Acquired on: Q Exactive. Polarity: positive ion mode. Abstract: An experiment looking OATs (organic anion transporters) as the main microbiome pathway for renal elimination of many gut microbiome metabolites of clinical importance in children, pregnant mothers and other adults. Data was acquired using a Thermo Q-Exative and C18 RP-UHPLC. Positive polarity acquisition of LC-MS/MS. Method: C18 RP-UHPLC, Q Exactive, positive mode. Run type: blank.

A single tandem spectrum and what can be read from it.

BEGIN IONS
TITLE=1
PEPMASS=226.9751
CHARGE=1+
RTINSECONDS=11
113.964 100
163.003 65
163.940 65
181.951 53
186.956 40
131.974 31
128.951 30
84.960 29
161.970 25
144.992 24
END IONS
Ion formula probably C6H6ClN2NaO2P+. (p = 0.55)
